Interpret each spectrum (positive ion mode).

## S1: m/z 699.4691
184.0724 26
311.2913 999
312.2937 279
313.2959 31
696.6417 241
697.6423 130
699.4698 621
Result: Ion formula probably C37H68N2O8P+. A better scan would help confirm this. Much of the strong signal is not assigned to this ion. Retention time: 9.0 min.

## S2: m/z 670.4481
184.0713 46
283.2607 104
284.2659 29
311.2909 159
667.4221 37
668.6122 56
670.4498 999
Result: Ion formula probably C36H65NO8P+. A better scan would help confirm this. Retention time: 8.8 min.

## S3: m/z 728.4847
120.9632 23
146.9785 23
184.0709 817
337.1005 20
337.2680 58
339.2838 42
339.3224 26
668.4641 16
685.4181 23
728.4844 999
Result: Ion formula probably C39H71NO9P+. A better scan would help confirm this. Retention time: 9.2 min.

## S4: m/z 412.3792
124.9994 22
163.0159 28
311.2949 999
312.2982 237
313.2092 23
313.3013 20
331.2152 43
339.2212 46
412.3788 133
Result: Ion formula probably C25H50NO3+. Estimated probability 0.74. Retention time: 7.9 min.
Ranked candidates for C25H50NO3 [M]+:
- 2-(4-methylmorpholin-4-ium-4-yl)ethyl octadecanoate, CCCCCCCCCCCCCCCCCC(=O)OCC[N+]1(C)CCOCC1, p=0.24
- none of these, p=0.76

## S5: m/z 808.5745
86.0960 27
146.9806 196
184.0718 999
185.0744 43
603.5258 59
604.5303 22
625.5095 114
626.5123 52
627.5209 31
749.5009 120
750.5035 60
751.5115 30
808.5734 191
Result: Losses from the precursor: C3H9N to 749.5009. Ion formula probably C46H81NO8P+. The selected precursor is its M+2 isotope peak. Retention time: 8.8 min.

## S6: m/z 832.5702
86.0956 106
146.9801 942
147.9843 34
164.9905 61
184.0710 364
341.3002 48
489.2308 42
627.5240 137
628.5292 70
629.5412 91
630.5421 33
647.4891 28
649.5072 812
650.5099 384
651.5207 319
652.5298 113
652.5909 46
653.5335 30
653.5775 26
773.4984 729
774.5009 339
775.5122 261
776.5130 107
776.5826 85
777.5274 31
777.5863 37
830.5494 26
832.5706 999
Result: Losses from the precursor: C3H9N to 773.4984. By mass alone: 86.0956 C5H12N+. Retention time: 9.0 min.

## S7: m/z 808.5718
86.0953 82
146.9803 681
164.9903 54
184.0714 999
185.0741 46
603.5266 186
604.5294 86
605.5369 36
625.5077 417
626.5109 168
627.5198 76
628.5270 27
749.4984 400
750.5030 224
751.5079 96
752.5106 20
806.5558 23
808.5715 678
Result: Losses from the precursor: C3H9N to 749.4984. Ion formula probably C46H81NO8P+. The selected precursor is its M+2 isotope peak. Retention time: 9.0 min.

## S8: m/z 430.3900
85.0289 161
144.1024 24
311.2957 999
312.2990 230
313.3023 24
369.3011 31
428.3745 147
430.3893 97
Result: Ion formula probably C25H52NO4+. Estimated probability 0.69. Retention time: 7.6 min.
Ranked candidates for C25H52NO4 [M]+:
- bis(2-hydroxyethyl)-methyl-(2-octadecanoyloxyethyl)azanium, CCCCCCCCCCCCCCCCCC(=O)OCC[N+](C)(CCO)CCO, p=0.21
- none of these, p=0.79

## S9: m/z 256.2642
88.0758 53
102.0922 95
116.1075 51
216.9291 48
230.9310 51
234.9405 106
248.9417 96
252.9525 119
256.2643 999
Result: The ion is C16H34NO+. Retention time: 7.8 min.

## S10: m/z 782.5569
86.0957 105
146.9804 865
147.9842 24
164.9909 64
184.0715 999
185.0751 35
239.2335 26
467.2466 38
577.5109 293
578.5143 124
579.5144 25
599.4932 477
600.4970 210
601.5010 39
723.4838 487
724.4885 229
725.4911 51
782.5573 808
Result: Losses from the precursor: C3H9N to 723.4838. By mass alone: 86.0957 C5H12N+. Retention time: 8.9 min.

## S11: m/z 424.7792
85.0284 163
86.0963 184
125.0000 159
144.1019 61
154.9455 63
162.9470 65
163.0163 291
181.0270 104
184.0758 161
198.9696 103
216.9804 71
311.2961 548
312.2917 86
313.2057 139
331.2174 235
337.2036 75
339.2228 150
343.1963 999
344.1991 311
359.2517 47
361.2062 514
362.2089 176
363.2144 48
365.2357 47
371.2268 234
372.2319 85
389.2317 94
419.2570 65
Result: By mass alone: 86.0963 C5H12N+, 85.0284 C4H5O2+. Retention time: 7.7 min.

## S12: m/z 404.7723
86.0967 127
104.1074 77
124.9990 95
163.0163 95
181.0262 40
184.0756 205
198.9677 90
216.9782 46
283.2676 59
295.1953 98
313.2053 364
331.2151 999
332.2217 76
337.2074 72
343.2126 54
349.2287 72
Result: By mass alone: 104.1074 C5H14NO+, 86.0967 C5H12N+. Retention time: 8.2 min.

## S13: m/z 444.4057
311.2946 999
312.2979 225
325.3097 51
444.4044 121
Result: Ion formula probably C26H54NO4+. Estimated probability 0.68. Retention time: 8.0 min.
Ranked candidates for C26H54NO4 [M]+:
- CCCCCCCCCCCCCCCCCC(=O)OCC[N+](C)(C)CCOCCO (in silico), p=0.11
- none of these, p=0.89

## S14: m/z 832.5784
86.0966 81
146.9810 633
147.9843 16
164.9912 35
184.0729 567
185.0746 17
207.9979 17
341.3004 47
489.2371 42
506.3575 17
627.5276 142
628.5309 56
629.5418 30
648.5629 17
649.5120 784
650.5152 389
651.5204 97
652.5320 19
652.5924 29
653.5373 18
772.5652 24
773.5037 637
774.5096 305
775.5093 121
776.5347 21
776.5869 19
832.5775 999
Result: Losses from the precursor: C3H9N to 773.5037. Ion formula probably C46H84NNaO8P+. Estimated probability 0.61. Retention time: 8.5 min.

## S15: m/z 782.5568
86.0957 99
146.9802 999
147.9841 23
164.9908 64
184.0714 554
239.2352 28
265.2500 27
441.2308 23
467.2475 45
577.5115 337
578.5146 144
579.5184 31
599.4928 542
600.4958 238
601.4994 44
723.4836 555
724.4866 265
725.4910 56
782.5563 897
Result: Losses from the precursor: C3H9N to 723.4836. By mass alone: 86.0957 C5H12N+. Retention time: 9.0 min.

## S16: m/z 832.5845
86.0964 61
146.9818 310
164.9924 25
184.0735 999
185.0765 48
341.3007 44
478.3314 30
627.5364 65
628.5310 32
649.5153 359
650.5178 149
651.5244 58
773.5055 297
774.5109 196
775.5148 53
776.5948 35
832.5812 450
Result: Ion formula probably C46H84NNaO8P+. Class: Glycerophospholipids. Estimated probability 0.61. Retention time: 8.2 min.

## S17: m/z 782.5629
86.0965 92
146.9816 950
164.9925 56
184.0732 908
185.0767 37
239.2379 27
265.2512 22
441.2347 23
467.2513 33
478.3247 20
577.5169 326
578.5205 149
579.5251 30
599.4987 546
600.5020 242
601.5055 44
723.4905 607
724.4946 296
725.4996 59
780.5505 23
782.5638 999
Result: Losses from the precursor: C3H9N to 723.4905. Ion formula probably C42H82NNaO8P+. Class: Glycerophospholipids. A better scan would help confirm this. Estimated probability 0.88. Retention time: 8.4 min.

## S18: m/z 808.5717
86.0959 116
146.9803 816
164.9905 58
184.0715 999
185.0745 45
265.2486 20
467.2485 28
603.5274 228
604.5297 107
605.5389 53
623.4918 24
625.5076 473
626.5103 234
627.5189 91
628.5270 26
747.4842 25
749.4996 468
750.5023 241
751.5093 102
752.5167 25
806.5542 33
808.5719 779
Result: Losses from the precursor: C3H9N to 749.4996. Ion formula probably C46H81NO8P+. The selected precursor is its M+2 isotope peak. Retention time: 8.9 min.

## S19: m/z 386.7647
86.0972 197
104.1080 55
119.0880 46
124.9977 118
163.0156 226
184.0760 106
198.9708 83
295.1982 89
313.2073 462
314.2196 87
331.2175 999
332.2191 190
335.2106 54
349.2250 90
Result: By mass alone: 104.1080 C5H14NO+, 86.0972 C5H12N+. Retention time: 7.8 min.

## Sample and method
Organism or sample type: Mus musculus
Acquired on: impact
Preparation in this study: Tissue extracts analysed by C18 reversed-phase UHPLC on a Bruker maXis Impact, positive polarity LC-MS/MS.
This injection: method: C18 RP-UHPLC positive maXis Impact; material: cervix; treatment: GBS colonization
Keywords: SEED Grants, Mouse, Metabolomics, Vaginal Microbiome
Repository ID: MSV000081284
